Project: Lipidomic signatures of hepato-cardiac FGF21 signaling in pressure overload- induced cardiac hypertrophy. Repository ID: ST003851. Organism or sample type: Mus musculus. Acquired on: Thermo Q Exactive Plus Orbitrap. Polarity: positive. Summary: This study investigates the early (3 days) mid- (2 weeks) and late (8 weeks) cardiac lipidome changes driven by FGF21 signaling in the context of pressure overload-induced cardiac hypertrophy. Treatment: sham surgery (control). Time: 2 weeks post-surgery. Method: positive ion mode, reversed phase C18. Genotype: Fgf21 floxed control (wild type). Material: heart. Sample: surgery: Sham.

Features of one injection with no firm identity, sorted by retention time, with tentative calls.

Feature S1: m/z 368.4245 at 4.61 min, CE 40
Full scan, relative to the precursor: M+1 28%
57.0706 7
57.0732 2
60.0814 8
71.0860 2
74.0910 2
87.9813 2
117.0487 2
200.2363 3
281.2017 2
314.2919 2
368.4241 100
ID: The ion is C25H54N+. A better scan would help confirm this. Confidence 0.97.
Peak assignments: 368.4241: C25H54N+ precursor; 71.0860: C5H11+; 60.0814: C3H10N+; 57.0706: C4H9+

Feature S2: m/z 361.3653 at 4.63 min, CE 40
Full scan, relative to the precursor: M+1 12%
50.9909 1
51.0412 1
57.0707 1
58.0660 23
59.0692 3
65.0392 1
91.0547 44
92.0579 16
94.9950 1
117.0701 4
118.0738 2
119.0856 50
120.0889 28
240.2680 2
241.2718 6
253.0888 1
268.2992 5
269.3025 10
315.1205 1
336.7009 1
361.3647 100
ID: Ion C25H46N+, likely [M]+ of C25H46N; structure open. Class: Benzene and substituted derivatives. The selected precursor is its M+1 isotope peak. Confidence 0.89.

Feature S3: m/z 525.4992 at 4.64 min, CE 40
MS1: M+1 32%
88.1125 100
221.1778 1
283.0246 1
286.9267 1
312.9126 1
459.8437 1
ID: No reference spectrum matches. Ranked ion formulas (unconfirmed): C32H65N2O3+ 0.79. Top candidate: [M+H]+ of C32H64N2O3. Low-mass fragments fit 88.1125 C5H14N+.

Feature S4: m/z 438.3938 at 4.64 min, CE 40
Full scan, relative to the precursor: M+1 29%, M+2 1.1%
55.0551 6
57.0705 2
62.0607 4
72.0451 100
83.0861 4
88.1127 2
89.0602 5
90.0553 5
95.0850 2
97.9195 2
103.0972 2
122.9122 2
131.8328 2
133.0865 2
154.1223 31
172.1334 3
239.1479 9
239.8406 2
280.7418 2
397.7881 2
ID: Best ion formula, uncertain: C27H52NO3+. Confidence 0.60.
Peak assignments: 154.1223: C9H16NO+; 90.0553: C3H8NO2+; 72.0451: C3H6NO+; 62.0607: C2H8NO+; 55.0551: C4H7+

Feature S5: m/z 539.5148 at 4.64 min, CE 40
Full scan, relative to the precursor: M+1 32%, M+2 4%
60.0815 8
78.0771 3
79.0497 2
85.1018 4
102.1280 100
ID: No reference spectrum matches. Ranked ion formulas (unconfirmed): C33H67N2O3+ 0.42. Low-mass fragments fit 102.1280 C6H16N+, 60.0815 C3H10N+.

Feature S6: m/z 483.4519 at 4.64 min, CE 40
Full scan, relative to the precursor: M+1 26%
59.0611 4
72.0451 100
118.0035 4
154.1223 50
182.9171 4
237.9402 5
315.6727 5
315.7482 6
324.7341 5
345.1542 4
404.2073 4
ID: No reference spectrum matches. Ranked ion formulas (unconfirmed): C29H59N2O3+ 0.65. Top candidate: [M+H]+ of C29H58N2O3. Under C29H59N2O3+: peaks explained: 154.1223 C9H16NO+, 72.0451 C3H6NO+, 59.0611 C2H7N2+.

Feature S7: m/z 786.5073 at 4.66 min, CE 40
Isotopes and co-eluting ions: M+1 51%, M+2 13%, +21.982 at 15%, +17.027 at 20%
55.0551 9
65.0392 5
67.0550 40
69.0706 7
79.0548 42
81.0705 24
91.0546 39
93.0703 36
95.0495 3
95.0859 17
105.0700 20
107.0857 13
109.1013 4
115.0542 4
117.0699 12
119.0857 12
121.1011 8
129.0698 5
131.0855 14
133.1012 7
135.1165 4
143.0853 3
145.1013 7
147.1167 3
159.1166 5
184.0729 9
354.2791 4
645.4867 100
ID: The ion is C45H73NO8P+. Confidence 1.00.
Peak assignments: 184.0729: C5H15NO4P+; 159.1166: C12H15+; 145.1013: C11H13+; 135.1165: C10H15+; 133.1012: C10H13+; 131.0855: C10H11+; 129.0698: C10H9+; 121.1011: C9H13+; 119.0857: C9H11+; 117.0699: C9H9+; 115.0542: C9H7+; 109.1013: C8H13+; 107.0857: C8H11+; 105.0700: C8H9+; 95.0859: C7H11+; 93.0703: C7H9+; 91.0546: C7H7+; 81.0705: C6H9+; 79.0548: C6H7+; 69.0706: C5H9+; 67.0550: C5H7+; 65.0392: C5H5+; 55.0551: C4H7+

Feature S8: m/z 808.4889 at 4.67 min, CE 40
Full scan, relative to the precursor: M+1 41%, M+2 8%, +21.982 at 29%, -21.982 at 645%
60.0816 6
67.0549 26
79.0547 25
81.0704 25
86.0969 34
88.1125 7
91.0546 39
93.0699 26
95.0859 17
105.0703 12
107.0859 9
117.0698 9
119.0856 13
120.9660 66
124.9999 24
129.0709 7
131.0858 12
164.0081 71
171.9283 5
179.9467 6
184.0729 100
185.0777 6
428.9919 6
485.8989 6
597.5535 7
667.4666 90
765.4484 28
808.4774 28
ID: Best ion formula, uncertain: C45H72NNaO8P+. Confidence 0.82.
Peak assignments: 765.4484: C43H67NaO8P+; 179.9467: C4NNaO4P+; 164.0081: C2H8NNaO4P+; 131.0858: C10H11+; 129.0709: C10H9+; 119.0856: C9H11+; 117.0698: C9H9+; 107.0859: C8H11+; 105.0703: C8H9+; 95.0859: C7H11+; 93.0699: C7H9+; 91.0546: C7H7+; 88.1125: C5H14N+; 86.0969: C5H12N+; 81.0704: C6H9+; 79.0547: C6H7+; 67.0549: C5H7+; 60.0816: C3H10N+

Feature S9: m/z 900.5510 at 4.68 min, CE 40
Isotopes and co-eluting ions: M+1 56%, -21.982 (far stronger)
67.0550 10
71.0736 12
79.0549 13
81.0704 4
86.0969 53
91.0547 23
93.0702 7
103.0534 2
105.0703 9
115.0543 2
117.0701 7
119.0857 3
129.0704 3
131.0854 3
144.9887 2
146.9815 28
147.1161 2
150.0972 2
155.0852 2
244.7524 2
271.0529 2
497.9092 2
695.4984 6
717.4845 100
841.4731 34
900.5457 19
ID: Probably PC 44:12, C52H80NO8P, as [M+Na]+. Confidence 0.75.
Peak assignments: 900.5457: C52H80NNaO8P+ precursor; 146.9815: C2H5NaO4P+; 117.0701: C9H9+; 105.0703: C8H9+; 93.0702: C7H9+; 91.0547: C7H7+; 86.0969: C5H12N+; 81.0704: C6H9+; 79.0549: C6H7+; 67.0550: C5H7+

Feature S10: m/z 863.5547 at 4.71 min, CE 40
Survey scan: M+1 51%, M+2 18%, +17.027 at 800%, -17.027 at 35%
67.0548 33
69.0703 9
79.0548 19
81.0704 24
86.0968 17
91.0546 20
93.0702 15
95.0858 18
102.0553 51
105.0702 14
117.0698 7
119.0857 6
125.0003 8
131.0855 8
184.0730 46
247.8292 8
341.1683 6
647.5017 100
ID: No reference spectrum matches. No confident formula. Low-mass fragments fit 131.0855 C10H11+, 119.0857 C9H11+, 117.0698 C9H9+, 105.0702 C8H9+, 102.0553 C4H8NO2+, 95.0858 C7H11+, 93.0702 C7H9+, 91.0546 C7H7+, 86.0968 C5H12N+, 81.0704 C6H9+, 79.0548 C6H7+, 69.0703 C5H9+, 67.0548 C5H7+. Often a marker: 91.0546 (benzyl or tropylium); isomers are possible.

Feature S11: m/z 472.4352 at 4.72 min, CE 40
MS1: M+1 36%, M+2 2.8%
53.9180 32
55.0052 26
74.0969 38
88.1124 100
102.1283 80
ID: Best ion formula, uncertain: C28H58NO4+. Confidence 0.53.

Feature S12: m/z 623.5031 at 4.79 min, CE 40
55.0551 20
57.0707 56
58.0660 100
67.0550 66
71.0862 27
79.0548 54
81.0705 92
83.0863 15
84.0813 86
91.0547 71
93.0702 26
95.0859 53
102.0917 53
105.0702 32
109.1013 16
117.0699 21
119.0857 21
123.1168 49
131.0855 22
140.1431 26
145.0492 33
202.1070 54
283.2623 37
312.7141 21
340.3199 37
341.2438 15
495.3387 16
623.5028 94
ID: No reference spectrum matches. No confident formula. Low-mass fragments fit 140.1431 C9H18N+, 131.0855 C10H11+, 123.1168 C9H15+, 119.0857 C9H11+, 117.0699 C9H9+, 109.1013 C8H13+, 105.0702 C8H9+, 95.0859 C7H11+, 93.0702 C7H9+, 91.0547 C7H7+, 84.0813 C5H10N+, 83.0863 C6H11+, 81.0705 C6H9+, 79.0548 C6H7+, 71.0862 C5H11+, 67.0550 C5H7+, 58.0660 C3H8N+, 57.0707 C4H9+, 55.0551 C4H7+. Often a marker: 91.0547 (benzyl or tropylium), 84.0813 (lysine or pipecolate immonium); isomers are possible. The spectrum may be mixed.

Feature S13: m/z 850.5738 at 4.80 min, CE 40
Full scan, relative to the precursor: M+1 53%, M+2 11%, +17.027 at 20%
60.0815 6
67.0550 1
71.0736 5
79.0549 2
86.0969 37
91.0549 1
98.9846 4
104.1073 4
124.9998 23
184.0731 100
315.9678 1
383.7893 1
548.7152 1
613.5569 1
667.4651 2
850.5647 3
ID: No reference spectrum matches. No confident formula. Low-mass fragments fit 86.0969 C5H12N+, 60.0815 C3H10N+.

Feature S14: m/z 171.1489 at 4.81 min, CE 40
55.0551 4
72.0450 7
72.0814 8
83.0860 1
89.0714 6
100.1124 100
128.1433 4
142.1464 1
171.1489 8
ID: Ion C9H19N2O+, likely [M+H]+ of C9H18N2O; structure open. Confidence 0.87. The spectrum may be mixed.
Chance of each structure for C9H18N2O [M+H]+: 2-amino-N-cyclohexylpropanamide, CC(N)C(=O)NC1CCCCC1 (0.21); something else (0.79)
Peak assignments: 171.1489: C9H19N2O+ precursor; 128.1433: C8H18N+; 100.1124: C6H14N+; 89.0714: C3H9N2O+; 72.0814: C4H10N+; 72.0450: C3H6NO+; 55.0551: C4H7+

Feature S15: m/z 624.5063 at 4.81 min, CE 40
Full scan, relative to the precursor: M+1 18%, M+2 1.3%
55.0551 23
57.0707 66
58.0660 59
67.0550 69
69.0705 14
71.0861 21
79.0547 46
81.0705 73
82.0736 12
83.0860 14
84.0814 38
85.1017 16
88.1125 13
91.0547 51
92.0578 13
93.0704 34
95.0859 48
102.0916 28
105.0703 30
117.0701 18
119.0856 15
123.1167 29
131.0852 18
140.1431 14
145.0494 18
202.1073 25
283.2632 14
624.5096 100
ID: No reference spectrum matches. No confident formula. Low-mass fragments fit 140.1431 C9H18N+, 131.0852 C10H11+, 123.1167 C9H15+, 119.0856 C9H11+, 117.0701 C9H9+, 105.0703 C8H9+, 95.0859 C7H11+, 93.0704 C7H9+, 91.0547 C7H7+, 88.1125 C5H14N+, 85.1017 C6H13+, 84.0814 C5H10N+, 83.0860 C6H11+, 81.0705 C6H9+, 79.0547 C6H7+, 71.0861 C5H11+, 69.0705 C5H9+, 67.0550 C5H7+, 58.0660 C3H8N+, 57.0707 C4H9+, 55.0551 C4H7+. Often a marker: 91.0547 (benzyl or tropylium), 84.0814 (lysine or pipecolate immonium); isomers are possible.
